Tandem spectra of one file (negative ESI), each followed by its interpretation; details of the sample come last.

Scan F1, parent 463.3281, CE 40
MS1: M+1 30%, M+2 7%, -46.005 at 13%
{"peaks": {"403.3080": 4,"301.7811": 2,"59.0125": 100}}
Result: Best ion formula, uncertain: C24H47O8-. This scan alone may not settle the call. Eluted at 723 s.

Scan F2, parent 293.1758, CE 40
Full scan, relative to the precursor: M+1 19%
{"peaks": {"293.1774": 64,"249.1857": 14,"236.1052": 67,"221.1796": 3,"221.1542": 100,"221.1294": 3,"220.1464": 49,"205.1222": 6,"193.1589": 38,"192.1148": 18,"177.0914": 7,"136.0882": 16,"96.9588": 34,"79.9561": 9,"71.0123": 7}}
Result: Mass differences fit CO2 to 249.1857. Tentative formulas, best first: C17H25O4- (52% of fragment height). If C17H25O4-: peaks explained: 249.1857 C16H25O2-, 221.1542 C14H21O2-, 205.1222 C13H17O2-, 193.1589 C13H21O-, 177.0914 C11H13O2-. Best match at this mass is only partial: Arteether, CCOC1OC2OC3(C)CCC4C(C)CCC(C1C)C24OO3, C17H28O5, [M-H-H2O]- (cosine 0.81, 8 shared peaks). Eluted at 723 s.

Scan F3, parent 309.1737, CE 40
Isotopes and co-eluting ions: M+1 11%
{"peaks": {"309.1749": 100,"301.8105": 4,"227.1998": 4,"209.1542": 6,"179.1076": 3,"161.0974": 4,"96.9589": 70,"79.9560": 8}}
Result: The ion is C14H29O5S-. This scan alone may not settle the call. Eluted at 723 s.

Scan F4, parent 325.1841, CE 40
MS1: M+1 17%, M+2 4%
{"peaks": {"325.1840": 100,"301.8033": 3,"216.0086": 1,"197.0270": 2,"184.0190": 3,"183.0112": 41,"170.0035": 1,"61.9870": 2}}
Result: Tentatively 4-dodecan-6-ylbenzenesulfonic acid, CCCCCCC(CCCCC)c1ccc(S(=O)(=O)O)cc1 or a related isomer (C18H30O3S, [M-H]-). Likely class: Benzene and substituted derivatives. Eluted at 724 s.
Candidates for C18H30O3S [M-H]-, with the chance of each: 0.30 4-dodecan-3-ylbenzenesulfonic acid, CCCCCCCCCC(CC)c1ccc(S(=O)(=O)O)cc1; 0.09 4-dodecan-2-ylbenzenesulfonic acid, CCCCCCCCCCC(C)c1ccc(S(=O)(=O)O)cc1; 0.03 4-dodecan-6-ylbenzenesulfonic acid, CCCCCCC(CCCCC)c1ccc(S(=O)(=O)O)cc1; 0.03 4-(4,6,8-trimethylnonan-3-yl)benzenesulfonic acid, CCC(c1ccc(S(=O)(=O)O)cc1)C(C)CC(C)CC(C)C; 0.55 none of these
Annotated peaks: 325.1840 = precursor; 197.0270 = C9H9O3S-; 183.0112 = C8H7O3S-

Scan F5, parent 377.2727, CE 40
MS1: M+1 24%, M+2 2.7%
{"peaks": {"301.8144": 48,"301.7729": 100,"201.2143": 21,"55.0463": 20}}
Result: Best ion formula, uncertain: C20H41O4S-. This ion alone may not settle the call. Some main peaks are unassigned, so the spectrum may be mixed. Eluted at 724 s.

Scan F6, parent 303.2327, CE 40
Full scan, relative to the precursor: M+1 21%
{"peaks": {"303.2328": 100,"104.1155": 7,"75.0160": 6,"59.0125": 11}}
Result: Best ion formula, uncertain: C20H31O2-. This scan alone may not settle the call. Eluted at 724 s.

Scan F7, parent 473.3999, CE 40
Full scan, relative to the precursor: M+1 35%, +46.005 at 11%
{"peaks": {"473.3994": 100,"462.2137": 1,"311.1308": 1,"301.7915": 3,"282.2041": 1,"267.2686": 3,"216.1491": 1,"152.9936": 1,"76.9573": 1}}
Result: Best ion formula, uncertain: C31H53O3-. This scan alone may not settle the call. Eluted at 724 s.

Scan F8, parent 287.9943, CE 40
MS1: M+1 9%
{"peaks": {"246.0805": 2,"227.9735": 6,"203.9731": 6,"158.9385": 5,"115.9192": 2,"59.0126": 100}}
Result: Tentative formulas, best first: C8H8N3O5P2- (67% of fragment height); C8H6N3O7S- (67% of fragment height). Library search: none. Eluted at 725 s.

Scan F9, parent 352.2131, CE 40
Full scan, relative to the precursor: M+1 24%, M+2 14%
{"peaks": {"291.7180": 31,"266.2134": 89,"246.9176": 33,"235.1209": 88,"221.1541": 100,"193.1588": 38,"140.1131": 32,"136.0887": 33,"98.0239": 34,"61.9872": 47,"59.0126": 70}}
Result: Best ion formula, uncertain: C19H30NO5-. This scan alone may not settle the call. Eluted at 725 s.

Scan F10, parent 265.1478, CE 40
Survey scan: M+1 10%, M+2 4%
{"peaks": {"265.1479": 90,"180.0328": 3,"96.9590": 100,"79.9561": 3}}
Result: The ion is C12H25O4S-. This scan alone may not settle the call. Eluted at 725 s.

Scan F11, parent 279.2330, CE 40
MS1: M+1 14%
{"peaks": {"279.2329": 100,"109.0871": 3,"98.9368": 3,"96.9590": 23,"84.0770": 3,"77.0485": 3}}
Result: Best ion formula, uncertain: C18H31O2-. Eluted at 726 s.

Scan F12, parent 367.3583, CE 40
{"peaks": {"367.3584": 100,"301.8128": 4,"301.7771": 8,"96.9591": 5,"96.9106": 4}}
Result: Best ion formula, uncertain: C24H47O2-. This scan alone may not settle the call. The spectrum may be mixed. Eluted at 726 s.

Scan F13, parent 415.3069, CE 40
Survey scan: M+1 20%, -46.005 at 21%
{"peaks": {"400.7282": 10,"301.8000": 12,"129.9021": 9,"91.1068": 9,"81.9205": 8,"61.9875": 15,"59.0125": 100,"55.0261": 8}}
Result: Best ion formula, uncertain: C23H43O6-. This scan alone may not settle the call. Eluted at 726 s.

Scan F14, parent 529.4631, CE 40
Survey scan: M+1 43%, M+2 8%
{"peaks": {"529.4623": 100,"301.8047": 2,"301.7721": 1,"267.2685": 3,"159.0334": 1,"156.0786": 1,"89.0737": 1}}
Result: Best ion formula, uncertain: C35H61O3-. This scan alone may not settle the call. Eluted at 726 s.

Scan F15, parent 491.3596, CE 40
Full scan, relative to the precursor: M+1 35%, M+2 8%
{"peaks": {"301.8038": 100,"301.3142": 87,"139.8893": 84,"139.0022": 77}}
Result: Best ion formula, uncertain: C26H51O8-. This scan alone may not settle the call. Some main peaks are unassigned, so the spectrum may be mixed. Eluted at 727 s.

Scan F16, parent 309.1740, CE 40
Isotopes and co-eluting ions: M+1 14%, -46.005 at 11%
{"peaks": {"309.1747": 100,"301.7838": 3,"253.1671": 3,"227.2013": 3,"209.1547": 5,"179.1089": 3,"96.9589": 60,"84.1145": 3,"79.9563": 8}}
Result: The ion is C14H29O5S-. This scan alone may not settle the call. Eluted at 728 s.

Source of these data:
Source: Homo sapiens; Rickettsia parkeri
Instrument: Thermo Q Exactive HF hybrid Orbitrap
Sample: material: A549 cells; strain: A549; treatment: Rickettsia parkeri infection; time: 4 days
Dataset: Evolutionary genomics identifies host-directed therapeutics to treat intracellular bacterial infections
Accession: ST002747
